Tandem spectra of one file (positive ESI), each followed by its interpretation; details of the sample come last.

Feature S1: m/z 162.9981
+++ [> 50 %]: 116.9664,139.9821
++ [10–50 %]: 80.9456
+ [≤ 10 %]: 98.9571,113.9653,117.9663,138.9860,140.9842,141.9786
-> Reads as inorganic or metal-containing ion. (p = 0.80). It comes off at 180 s.

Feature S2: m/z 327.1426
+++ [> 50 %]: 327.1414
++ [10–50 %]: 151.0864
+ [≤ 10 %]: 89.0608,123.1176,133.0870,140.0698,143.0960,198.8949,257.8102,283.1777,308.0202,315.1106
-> Ion formula probably C14H24NaO7+. This spectrum alone may not be enough to confirm it. It comes off at 180 s.

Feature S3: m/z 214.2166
+++ [> 50 %]: 99.0808 [C6H11O+],214.2165 [precursor]
++ [10–50 %]: 84.9603,116.1435 [C7H18N+ (loss of C6H10O)],155.0702,176.9383,194.9487,204.9367
+ [≤ 10 %]: 83.0504 [C5H7O+],87.0455,100.0854,111.0444,157.0282,158.9301
-> Likely formula C13H27NO ([M+H]+, ion C13H28NO+). (p = 0.75). It comes off at 180 s.

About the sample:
Sample origin: Homo sapiens
Acquired on: Q Exactive
Study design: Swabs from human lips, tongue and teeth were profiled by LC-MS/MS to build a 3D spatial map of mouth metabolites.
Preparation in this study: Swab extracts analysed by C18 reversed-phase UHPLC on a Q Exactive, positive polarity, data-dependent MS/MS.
Material: mouth swab
Method: C18 RP-UHPLC, Q Exactive, positive mode
Title: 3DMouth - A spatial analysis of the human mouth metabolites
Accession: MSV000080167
